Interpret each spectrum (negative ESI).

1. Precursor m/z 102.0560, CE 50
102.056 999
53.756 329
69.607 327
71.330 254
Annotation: Ion formula C4H8NO2-; adduct and structure open. A better scan would help confirm this. tR 3.8 min.

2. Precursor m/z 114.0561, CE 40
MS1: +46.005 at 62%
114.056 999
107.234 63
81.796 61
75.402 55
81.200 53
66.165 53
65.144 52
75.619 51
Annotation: Ion formula probably C5H8NO2-. A better scan would help confirm this. tR 3.9 min.

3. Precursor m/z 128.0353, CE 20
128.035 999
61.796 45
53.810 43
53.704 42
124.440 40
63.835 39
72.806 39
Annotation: Ion formula C5H6NO3-; adduct and structure open. A better scan would help confirm this. tR 3.9 min.

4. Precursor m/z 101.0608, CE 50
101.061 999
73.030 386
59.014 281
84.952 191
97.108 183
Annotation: Ion C5H9O2-, likely [M-H]- of C5H10O2; structure open. The spectrum may be mixed. tR 3.9 min.
Structure candidates for C5H10O2 [M-H]-, most likely first: 2-methylcyclobutane-1,1-diol, CC1CCC1(O)O, p=37% | Ethyl propionate, CCOC(=O)CC, p=6% | none of these, p=57%
Peak formulas, by exact mass: 59.014: C2H3O2- | 73.030: C3H5O2- | 101.061: C5H9O2- precursor

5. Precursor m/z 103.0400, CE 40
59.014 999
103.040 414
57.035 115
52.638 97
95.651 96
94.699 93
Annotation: Ion formula C4H7O3-; adduct and structure open. tR 3.7 min.
Peak formulas, by exact mass: 57.035: C3H5O- | 59.014: C2H3O2- | 103.040: C4H7O3- precursor

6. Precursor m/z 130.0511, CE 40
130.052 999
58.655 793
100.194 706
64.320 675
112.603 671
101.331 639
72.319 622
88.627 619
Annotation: Ion formula probably C5H8NO3-. A better scan would help confirm this. tR 3.9 min.

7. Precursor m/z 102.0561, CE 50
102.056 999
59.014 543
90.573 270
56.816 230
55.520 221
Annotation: Ion formula probably C4H8NO2-. A better scan would help confirm this. The spectrum may be mixed. tR 4.0 min.

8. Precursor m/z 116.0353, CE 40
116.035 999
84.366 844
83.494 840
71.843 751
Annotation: Ion formula probably C4H6NO3-. A better scan would help confirm this. tR 3.8 min.

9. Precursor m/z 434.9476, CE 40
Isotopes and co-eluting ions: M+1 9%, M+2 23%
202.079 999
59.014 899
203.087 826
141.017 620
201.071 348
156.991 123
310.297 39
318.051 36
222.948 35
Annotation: Probably not a sample metabolite as such: salt cluster ion, C8H15O12PNaK2-. tR 3.8 min.

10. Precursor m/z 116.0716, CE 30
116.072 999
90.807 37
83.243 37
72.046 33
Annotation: Ion formula C5H10NO2-; adduct and structure open. A better scan would help confirm this. tR 3.7 min.

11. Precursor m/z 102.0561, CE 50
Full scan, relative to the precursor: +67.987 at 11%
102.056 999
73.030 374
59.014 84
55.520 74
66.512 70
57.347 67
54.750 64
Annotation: Ion C4H8NO2-, likely [M-H]- of C4H9NO2; structure open. tR 3.9 min.
Peak formulas, by exact mass: 59.014: C2H3O2- | 73.030: C3H5O2- | 102.056: C4H8NO2- precursor

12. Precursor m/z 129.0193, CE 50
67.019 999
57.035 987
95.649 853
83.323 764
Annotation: Ion formula C5H5O4-; adduct and structure open. tR 3.8 min.
Peak formulas, by exact mass: 57.035: C3H5O- | 67.019: C4H3O-

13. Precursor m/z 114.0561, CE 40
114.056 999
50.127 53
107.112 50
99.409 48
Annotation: Ion formula probably C5H8NO2-. A better scan would help confirm this. tR 3.8 min.

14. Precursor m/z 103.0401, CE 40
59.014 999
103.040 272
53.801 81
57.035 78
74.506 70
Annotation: Ion formula C4H7O3-; adduct and structure open. tR 3.8 min.
Peak formulas, by exact mass: 57.035: C3H5O- | 59.014: C2H3O2- | 103.040: C4H7O3- precursor

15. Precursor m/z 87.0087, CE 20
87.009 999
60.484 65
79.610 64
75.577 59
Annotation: Ion formula C3H3O3-; adduct and structure open. A better scan would help confirm this. tR 4.0 min.

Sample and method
Instrument: Thermo Orbitrap Exploris 120
Run type: pooled QC
Sample: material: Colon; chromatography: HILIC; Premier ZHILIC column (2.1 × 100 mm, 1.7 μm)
Data set: In Vivo Metabolic Flux Analysis of Glycolysis and the Pentose Phosphate Pathway Using U-¹³C-Glucose Stable Isotope Tracing
Accession: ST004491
